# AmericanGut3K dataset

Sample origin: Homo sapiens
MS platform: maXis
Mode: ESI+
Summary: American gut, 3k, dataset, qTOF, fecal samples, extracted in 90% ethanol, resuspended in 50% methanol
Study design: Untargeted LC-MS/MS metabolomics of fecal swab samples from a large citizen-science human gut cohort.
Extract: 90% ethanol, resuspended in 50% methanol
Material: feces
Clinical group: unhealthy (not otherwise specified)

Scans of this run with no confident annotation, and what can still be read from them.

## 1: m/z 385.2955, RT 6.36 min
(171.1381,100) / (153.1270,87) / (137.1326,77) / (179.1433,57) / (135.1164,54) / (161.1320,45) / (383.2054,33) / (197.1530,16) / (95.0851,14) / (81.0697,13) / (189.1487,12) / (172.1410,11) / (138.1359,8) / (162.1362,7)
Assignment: Ion formula probably C22H41O5+. Confidence 0.72.
Annotated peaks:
- m/z 197.1530 C12H21O2+
- m/z 189.1487 C10H21O3+
- m/z 179.1433 C12H19O+
- m/z 171.1381 C10H19O2+
- m/z 161.1320 C12H17+
- m/z 153.1270 C10H17O+
- m/z 137.1326 C10H17+
- m/z 135.1164 C10H15+
- m/z 95.0851 C7H11+
- m/z 81.0697 C6H9+

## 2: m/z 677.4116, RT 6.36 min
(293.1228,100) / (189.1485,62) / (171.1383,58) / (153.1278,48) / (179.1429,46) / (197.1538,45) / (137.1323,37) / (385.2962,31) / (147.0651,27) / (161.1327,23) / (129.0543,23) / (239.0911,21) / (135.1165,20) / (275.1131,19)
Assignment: C34H61O13+; most likely C34H60O13 as [M+H]+. No structure assigned. Class: Fatty Acyls. Confidence 0.80.
Candidates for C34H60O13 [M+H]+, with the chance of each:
- 0.10 CCCCCCCC=CC(CC(=O)O)OC(=O)CC(CCCCCCC)OC1OC(C)C(O)C(O)C1OC1OC(C)C(O)C(O)C1O (in silico)
- 0.03 CCCCCC=CCCC(CC(=O)OC(CCCCCCC)CC(=O)O)OC1OC(C)C(O)C(O)C1OC1OC(C)C(O)C(O)C1O
- 0.87 none of these
Annotated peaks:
- m/z 293.1228 C12H21O8+
- m/z 275.1131 C12H19O7+
- m/z 239.0911 C12H15O5+
- m/z 197.1538 C12H21O2+
- m/z 189.1485 C10H21O3+
- m/z 179.1429 C12H19O+
- m/z 171.1383 C10H19O2+
- m/z 161.1327 C12H17+
- m/z 153.1278 C10H17O+
- m/z 147.0651 C6H11O4+
- m/z 137.1323 C10H17+
- m/z 135.1165 C10H15+
- m/z 129.0543 C6H9O3+

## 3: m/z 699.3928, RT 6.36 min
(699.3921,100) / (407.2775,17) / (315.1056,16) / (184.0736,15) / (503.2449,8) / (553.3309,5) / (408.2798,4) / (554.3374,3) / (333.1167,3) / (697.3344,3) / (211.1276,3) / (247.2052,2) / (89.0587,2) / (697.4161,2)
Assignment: Not annotated.

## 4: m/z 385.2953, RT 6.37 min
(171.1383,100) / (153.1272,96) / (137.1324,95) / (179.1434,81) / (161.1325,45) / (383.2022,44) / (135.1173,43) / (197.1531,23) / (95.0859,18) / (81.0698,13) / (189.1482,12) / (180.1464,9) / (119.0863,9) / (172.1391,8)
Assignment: Ion formula probably C22H41O5+. Confidence 0.72.
Annotated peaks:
- m/z 197.1531 C12H21O2+
- m/z 189.1482 C10H21O3+
- m/z 179.1434 C12H19O+
- m/z 171.1383 C10H19O2+
- m/z 161.1325 C12H17+
- m/z 153.1272 C10H17O+
- m/z 137.1324 C10H17+
- m/z 135.1173 C10H15+
- m/z 119.0863 C9H11+
- m/z 95.0859 C7H11+
- m/z 81.0698 C6H9+

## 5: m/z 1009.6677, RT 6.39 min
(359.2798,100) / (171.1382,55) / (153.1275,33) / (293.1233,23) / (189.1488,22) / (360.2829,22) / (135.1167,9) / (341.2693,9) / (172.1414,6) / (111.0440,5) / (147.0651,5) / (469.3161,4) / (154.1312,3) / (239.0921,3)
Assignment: Ion formula probably C52H97O18+. Confidence 0.71.
Candidates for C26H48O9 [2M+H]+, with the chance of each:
- 0.30 Rha-C10-C10, CCCCCCCC(CC(=O)O)OC(=O)CC(CCCCCCC)OC1OC(C)C(O)C(O)C1O
- 0.70 none of these
Annotated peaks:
- m/z 469.3161 C26H45O7+
- m/z 359.2798 C20H39O5+
- m/z 341.2693 C20H37O4+
- m/z 293.1233 C12H21O8+
- m/z 189.1488 C10H21O3+
- m/z 171.1382 C10H19O2+
- m/z 153.1275 C10H17O+
- m/z 147.0651 C6H11O4+
- m/z 135.1167 C10H15+
- m/z 111.0440 C6H7O2+

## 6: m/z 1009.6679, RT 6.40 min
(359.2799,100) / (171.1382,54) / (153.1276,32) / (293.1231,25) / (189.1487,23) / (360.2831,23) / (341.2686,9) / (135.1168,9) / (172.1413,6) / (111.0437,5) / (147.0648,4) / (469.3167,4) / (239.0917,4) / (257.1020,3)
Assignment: Ion formula probably C52H97O18+. Confidence 0.71.
Candidates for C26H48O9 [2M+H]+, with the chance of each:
- 0.30 Rha-C10-C10, CCCCCCCC(CC(=O)O)OC(=O)CC(CCCCCCC)OC1OC(C)C(O)C(O)C1O
- 0.70 none of these
Annotated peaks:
- m/z 469.3167 C26H45O7+
- m/z 359.2799 C20H39O5+
- m/z 341.2686 C20H37O4+
- m/z 293.1231 C12H21O8+
- m/z 189.1487 C10H21O3+
- m/z 171.1382 C10H19O2+
- m/z 153.1276 C10H17O+
- m/z 147.0648 C6H11O4+
- m/z 135.1168 C10H15+
- m/z 111.0437 C6H7O2+

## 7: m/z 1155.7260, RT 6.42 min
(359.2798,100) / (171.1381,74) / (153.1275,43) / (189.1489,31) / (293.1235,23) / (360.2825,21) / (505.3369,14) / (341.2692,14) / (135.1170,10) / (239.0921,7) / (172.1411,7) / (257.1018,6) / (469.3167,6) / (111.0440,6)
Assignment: C56H108NaO22+; most likely C28H54O11 as [2M+Na]+. No structure assigned. This ion alone may not settle the call. Confidence 0.75.
Annotated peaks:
- m/z 505.3369 C26H49O9+
- m/z 469.3167 C26H45O7+
- m/z 359.2798 C20H39O5+
- m/z 341.2692 C20H37O4+
- m/z 293.1235 C12H21O8+
- m/z 257.1018 C12H17O6+
- m/z 239.0921 C12H15O5+
- m/z 189.1489 C10H21O3+
- m/z 171.1381 C10H19O2+
- m/z 153.1275 C10H17O+
- m/z 135.1170 C10H15+
- m/z 111.0440 C6H7O2+

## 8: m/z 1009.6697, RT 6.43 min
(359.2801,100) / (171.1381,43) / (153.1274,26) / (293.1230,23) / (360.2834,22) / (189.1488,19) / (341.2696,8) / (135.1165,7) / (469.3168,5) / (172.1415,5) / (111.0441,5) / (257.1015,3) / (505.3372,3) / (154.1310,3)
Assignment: Ion formula probably C52H97O18+. Confidence 0.71.
Candidates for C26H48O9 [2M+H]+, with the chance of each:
- 0.30 Rha-C10-C10, CCCCCCCC(CC(=O)O)OC(=O)CC(CCCCCCC)OC1OC(C)C(O)C(O)C1O
- 0.70 none of these
Annotated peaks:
- m/z 469.3168 C26H45O7+
- m/z 359.2801 C20H39O5+
- m/z 293.1230 C12H21O8+
- m/z 189.1488 C10H21O3+
- m/z 171.1381 C10H19O2+
- m/z 153.1274 C10H17O+
- m/z 135.1165 C10H15+
- m/z 111.0441 C6H7O2+
